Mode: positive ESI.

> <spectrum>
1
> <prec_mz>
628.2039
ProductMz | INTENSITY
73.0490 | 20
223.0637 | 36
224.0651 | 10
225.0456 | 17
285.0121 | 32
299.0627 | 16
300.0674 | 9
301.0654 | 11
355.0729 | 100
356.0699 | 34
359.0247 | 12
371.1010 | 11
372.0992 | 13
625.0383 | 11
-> Likely siloxane background ion. This scan alone may not settle the call. tR 568 s.

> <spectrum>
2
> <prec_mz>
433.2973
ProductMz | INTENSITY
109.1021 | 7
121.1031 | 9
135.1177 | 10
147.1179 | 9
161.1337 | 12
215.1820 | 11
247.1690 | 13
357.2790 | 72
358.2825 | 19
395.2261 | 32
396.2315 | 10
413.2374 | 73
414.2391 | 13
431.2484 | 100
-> Ion formula probably C24H42NaO5+. This ion alone may not settle the call. Some main peaks are unassigned, so the spectrum may be mixed. tR 379 s.

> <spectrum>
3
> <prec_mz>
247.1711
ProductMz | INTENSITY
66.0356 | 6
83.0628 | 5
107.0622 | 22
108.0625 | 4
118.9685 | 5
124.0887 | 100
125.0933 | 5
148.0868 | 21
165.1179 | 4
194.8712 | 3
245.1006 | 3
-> Ion formula probably C16H23O2+. tR 641 s.

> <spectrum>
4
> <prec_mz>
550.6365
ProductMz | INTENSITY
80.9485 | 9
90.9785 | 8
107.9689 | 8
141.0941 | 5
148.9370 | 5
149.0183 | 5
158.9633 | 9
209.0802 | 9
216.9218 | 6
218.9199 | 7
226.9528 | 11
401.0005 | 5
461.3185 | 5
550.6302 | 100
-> Likely inorganic or metal-containing ion. This scan alone may not settle the call. tR 724 s.

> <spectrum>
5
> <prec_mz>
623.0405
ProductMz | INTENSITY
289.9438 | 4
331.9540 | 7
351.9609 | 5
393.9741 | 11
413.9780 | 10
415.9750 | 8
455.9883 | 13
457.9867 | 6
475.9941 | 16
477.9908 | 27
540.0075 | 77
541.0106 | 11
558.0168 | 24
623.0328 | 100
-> Likely inorganic or metal-containing ion. This scan alone may not settle the call. tR 383 s.

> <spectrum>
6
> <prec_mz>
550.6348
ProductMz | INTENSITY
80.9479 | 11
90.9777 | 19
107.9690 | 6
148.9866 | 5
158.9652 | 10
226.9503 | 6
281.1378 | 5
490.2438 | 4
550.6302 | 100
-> Likely inorganic or metal-containing ion. tR 756 s.

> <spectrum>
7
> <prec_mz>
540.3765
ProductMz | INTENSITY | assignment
120.0808 | 49 | C8H10N+ phenylalanine immonium
135.1183 | 11 | 
159.1177 | 18 | C12H15+
166.0877 | 100 | 
167.0908 | 11 | 
199.1496 | 12 | 
215.1787 | 20 | C16H23+
229.1592 | 16 | C16H21O+
248.1302 | 16 | 
321.2595 | 26 | 
339.2642 | 36 | C24H35O+
340.2717 | 14 | 
504.3467 | 42 | C33H46NO3+ (loss of 2 H2O)
505.3468 | 14 | 
-> Likely Phe-DCA, CC(CCC(=O)NC(Cc1ccccc1)C(=O)O)C1CCC2C3CCC4CC(O)CCC4(C)C3CC(O)C12C (C33H49NO5, [M+H]+). Likely class: Steroids and steroid derivatives. tR 394 s.
Chance of each structure for C33H49NO5 [M+H]+: Phe-DCA, CC(CCC(=O)NC(Cc1ccccc1)C(=O)O)C1CCC2C3CCC4CC(O)CCC4(C)C3CC(O)C12C, p=71%; Phenylalanine conjugated chenodeoxycholic acid, CC(CCC(=O)NC(Cc1ccccc1)C(=O)O)C1CCC2C3C(O)CC4CC(O)CCC4(C)C3CCC12C, p=4%; not listed, p=25%

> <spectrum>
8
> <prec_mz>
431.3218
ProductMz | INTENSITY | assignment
85.0657 | 11 | C5H9O+
121.1029 | 19 | 
133.1019 | 28 | C10H13+
145.1014 | 11 | C11H13+
147.1178 | 18 | C11H15+
157.1031 | 35 | 
159.1169 | 29 | C12H15+
171.1184 | 12 | 
175.1125 | 18 | C12H15O+
197.1353 | 13 | 
253.1963 | 100 | C19H25+ (loss of C8H18O4)
254.2001 | 24 | 
271.2061 | 75 | C19H27O+ (loss of C8H16O3)
272.2087 | 28 | 
-> Ion formula probably C27H43O4+. This scan alone may not settle the call. tR 422 s.

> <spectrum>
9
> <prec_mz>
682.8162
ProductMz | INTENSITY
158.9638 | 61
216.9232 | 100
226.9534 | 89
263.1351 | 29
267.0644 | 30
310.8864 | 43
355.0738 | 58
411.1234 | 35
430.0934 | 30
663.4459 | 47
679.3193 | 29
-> Likely inorganic or metal-containing ion. This scan alone may not settle the call. tR 714 s.

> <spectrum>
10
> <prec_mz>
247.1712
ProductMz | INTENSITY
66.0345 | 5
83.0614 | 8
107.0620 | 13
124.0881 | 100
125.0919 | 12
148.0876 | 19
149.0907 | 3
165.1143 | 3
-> Ion formula probably C16H23O2+. tR 733 s.

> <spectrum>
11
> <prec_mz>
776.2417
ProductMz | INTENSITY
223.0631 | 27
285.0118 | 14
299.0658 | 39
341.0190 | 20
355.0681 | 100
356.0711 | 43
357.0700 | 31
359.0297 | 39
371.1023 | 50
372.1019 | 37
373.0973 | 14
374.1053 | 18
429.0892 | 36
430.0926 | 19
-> Likely siloxane background ion. tR 641 s.

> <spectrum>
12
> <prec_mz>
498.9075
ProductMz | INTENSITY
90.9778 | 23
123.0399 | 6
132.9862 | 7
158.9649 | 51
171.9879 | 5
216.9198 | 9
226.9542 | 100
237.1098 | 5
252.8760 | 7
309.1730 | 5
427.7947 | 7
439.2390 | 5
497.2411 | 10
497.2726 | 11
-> Likely inorganic or metal-containing ion. This scan alone may not settle the call. tR 747 s.

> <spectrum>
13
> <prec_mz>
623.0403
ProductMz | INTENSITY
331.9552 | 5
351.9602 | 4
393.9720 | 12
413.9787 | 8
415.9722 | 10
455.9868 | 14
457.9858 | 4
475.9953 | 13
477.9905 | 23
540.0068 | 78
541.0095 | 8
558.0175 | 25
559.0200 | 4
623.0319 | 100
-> Likely inorganic or metal-containing ion. This scan alone may not settle the call. tR 444 s.

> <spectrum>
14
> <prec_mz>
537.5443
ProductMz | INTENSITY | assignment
80.9493 | 7 | 
184.8900 | 6 | 
281.2986 | 17 | 
282.2810 | 100 | C18H36NO+
283.2834 | 16 | 
299.3062 | 23 | C18H39N2O+
300.3077 | 6 | 
318.7924 | 14 | 
336.8022 | 19 | 
363.7917 | 12 | 
381.8018 | 9 | 
408.7878 | 10 | 
426.8053 | 12 | 
489.8109 | 7 | 
-> [M+H]+ of C34H68N2O2; a weak lead is N-[2-(hexadecanoylamino)ethyl]hexadecanamide, CCCCCCCCCCCCCCCC(=O)NCCNC(=O)CCCCCCCCCCCCCCC or something close to it. Likely class: Fatty Acyls. tR 659 s.
Chance of each structure for C34H68N2O2 [M+H]+: N-[2-(hexadecanoylamino)ethyl]hexadecanamide, CCCCCCCCCCCCCCCC(=O)NCCNC(=O)CCCCCCCCCCCCCCC, p=64%; not listed, p=36%

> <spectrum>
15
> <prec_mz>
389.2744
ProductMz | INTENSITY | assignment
93.0702 | 17 | C7H9+
107.0858 | 42 | C8H11+
119.0866 | 23 | C9H11+
133.1039 | 20 | 
143.0870 | 17 | 
145.1024 | 36 | 
147.1171 | 100 | C11H15+
159.1178 | 20 | C12H15+
161.1344 | 24 | 
199.1476 | 27 | C15H19+ (loss of C9H18O4)
211.1503 | 30 | 
213.1663 | 34 | 
307.2419 | 18 | C23H31+ (loss of CH6O4)
325.2537 | 42 | C23H33O+ (loss of CH2O2 + H2O)
-> [M+H]+ of C24H36O4; best candidate, uncertain: 3,12-Diketocholanic acid, CC(CCC(=O)O)C1CCC2C3CCC4CC(=O)CCC4(C)C3CC(=O)C12C. tR 364 s.
Chance of each structure for C24H36O4 [M+H]+: 3,12-Diketocholanic acid, CC(CCC(=O)O)C1CCC2C3CCC4CC(=O)CCC4(C)C3CC(=O)C12C, p=66%; 7,12-Dioxo-5beta-cholan-24-oic acid, CC(CCC(=O)O)C1CCC2C3C(=O)CC4CCCCC4(C)C3CC(=O)C12C, p=3%; not listed, p=31%

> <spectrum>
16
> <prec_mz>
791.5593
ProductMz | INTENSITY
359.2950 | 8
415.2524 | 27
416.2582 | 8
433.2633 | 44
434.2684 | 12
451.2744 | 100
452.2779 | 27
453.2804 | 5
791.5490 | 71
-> Ion formula probably C48H80KO6+. This ion alone may not settle the call. tR 439 s.

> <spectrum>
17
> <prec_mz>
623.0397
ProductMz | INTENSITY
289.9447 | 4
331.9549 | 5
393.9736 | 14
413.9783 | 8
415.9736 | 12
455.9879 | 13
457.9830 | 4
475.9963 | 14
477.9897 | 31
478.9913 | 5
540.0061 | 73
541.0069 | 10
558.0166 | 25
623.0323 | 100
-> Likely inorganic or metal-containing ion. This scan alone may not settle the call. tR 478 s.

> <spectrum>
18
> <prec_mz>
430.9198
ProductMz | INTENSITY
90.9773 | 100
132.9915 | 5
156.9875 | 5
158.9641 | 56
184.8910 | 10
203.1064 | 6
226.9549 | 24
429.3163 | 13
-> Likely salt cluster ion: C6H6O12Na7+. tR 780 s.

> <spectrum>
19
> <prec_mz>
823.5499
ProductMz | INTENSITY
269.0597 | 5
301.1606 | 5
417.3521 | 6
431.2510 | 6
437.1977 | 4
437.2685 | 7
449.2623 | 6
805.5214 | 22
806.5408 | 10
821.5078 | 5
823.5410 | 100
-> Ion formula probably C48H80KO8+. This ion alone may not settle the call. tR 355 s.

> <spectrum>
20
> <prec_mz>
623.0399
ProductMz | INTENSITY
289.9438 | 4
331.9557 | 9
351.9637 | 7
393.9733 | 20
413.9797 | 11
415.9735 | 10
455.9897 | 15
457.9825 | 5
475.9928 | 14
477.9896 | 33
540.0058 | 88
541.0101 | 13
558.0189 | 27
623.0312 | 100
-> Likely inorganic or metal-containing ion. This scan alone may not settle the call. tR 350 s.

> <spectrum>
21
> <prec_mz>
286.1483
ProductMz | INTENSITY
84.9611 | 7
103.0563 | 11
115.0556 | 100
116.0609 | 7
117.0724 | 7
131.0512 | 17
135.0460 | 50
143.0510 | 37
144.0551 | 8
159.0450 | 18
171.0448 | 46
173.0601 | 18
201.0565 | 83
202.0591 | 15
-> The ion is C17H20NO3+. tR 355 s.

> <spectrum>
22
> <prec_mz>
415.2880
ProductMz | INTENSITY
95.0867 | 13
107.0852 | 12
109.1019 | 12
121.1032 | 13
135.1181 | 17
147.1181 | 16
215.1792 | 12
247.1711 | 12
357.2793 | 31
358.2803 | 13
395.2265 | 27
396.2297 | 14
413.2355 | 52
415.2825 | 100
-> The ion is C24H40NaO4+. This scan alone may not settle the call. tR 376 s.

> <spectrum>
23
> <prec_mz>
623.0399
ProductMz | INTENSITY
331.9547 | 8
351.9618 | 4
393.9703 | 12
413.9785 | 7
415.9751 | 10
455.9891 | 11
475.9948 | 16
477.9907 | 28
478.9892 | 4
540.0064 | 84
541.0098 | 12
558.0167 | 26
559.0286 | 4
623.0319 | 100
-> Likely inorganic or metal-containing ion. This scan alone may not settle the call. tR 540 s.

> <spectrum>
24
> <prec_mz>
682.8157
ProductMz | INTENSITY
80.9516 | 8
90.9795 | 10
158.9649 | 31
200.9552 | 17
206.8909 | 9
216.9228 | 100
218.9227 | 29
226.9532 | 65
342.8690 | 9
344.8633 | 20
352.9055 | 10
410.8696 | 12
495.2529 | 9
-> Likely inorganic or metal-containing ion. tR 785 s.

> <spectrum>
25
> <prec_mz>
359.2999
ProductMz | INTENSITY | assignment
79.0547 | 31 | C6H7+
81.0709 | 49 | C6H9+
93.0709 | 60 | C7H9+
95.0864 | 87 | C7H11+
107.0863 | 71 | C8H11+
109.1022 | 75 | C8H13+
119.0865 | 21 | C9H11+
121.1022 | 85 | C9H13+
133.1023 | 26 | C10H13+
135.1175 | 100 | C10H15+
147.1176 | 27 | C11H15+
149.1341 | 67 | 
161.1335 | 17 | C12H17+ (loss of C12H22O2)
163.1490 | 17 | C12H19+ (loss of C12H20O2)
-> Ion formula probably C24H39O2+. tR 439 s.

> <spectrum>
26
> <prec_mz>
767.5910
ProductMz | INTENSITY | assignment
123.0427 | 5 | C7H7O2+
184.8966 | 7 | 
194.9946 | 5 | 
233.0814 | 7 | C13H13O4+
297.1466 | 5 | C19H21O3+
339.2647 | 6 | C24H35O+
357.2774 | 100 | C24H37O2+
358.2841 | 22 | 
359.2864 | 6 | 
704.9542 | 5 | 
713.5414 | 6 | C48H73O4+ (loss of 3 H2O)
764.4731 | 5 | 
-> [M+H]+ of C48H78O7; a weak lead is CC(CCC(=O)O)C1CCC2C3C(O)CC4CC(OC(=O)CCC(C)C5CCC6C7CCC8CC(O)CCC8(C)C7CC(O)C56C)CCC4(C)C3CCC12C or something close to it. This scan alone may not settle the call. tR 575 s.

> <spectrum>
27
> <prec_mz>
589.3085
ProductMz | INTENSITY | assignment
80.9483 | 5 | 
273.1610 | 5 | 
284.8165 | 3 | 
285.8133 | 3 | 
288.1428 | 3 | 
301.1550 | 100 | 
302.1591 | 14 | 
303.1610 | 5 | 
315.1889 | 6 | C15H27N2O5+
587.5486 | 10 | 
-> [M+H]+ of C33H40N4O6; a weak lead is CCC1=C(C)C(=O)NC1=Cc1[nH]c(Cc2[nH]c(CC3=NC(=O)C(C)=C3CC)c(CCC(=O)O)c2C)c(C)c1CCC(=O)O or something close to it. tR 582 s.
Chance of each structure for C33H40N4O6 [M+H]+: CCC1=C(C)C(=Cc2[nH]c(Cc3[nH]c(C=C4NC(=O)C(CC)=C4C)c(C)c3CCC(=O)O)c(CCC(=O)O)c2C)NC1=O, p=25%; CCC1=C(C)C(=Cc2[nH]c(Cc3[nH]c(C=C4NC(=O)C(C)=C4CC)c(C)c3CCC(=O)O)c(CCC(=O)O)c2C)NC1=O, p=20%; CCC1=C(C)C(=O)N=C1Cc1[nH]c(Cc2[nH]c(CC3=NC(=O)C(C)=C3CC)c(C)c2CCC(=O)O)c(CCC(=O)O)c1C, p=6%; CCC1=C(C)C(=O)NC1=Cc1[nH]c(Cc2[nH]c(CC3=NC(=O)C(C)=C3CC)c(CCC(=O)O)c2C)c(C)c1CCC(=O)O, p=4%; not listed, p=45%

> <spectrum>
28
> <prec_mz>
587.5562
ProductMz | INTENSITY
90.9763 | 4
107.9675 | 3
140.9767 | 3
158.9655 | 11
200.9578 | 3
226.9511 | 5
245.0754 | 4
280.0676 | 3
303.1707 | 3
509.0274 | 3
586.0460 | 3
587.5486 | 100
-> Likely inorganic or metal-containing ion. This scan alone may not settle the call. tR 672 s.

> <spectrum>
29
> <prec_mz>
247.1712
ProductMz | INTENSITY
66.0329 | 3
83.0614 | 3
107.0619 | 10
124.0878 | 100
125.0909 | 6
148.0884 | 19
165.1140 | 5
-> Ion formula probably C16H23O2+. tR 701 s.

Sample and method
Organism or sample type: Homo sapiens
Acquired on: maXis
Preparation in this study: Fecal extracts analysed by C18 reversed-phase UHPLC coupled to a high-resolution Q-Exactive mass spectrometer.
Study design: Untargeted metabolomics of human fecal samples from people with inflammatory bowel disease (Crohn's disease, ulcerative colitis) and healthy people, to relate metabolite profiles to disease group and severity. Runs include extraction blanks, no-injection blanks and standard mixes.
Material: feces
Clinical group: Crohn's disease
Data set: IBD Severity Part 2 Human Samples
Repository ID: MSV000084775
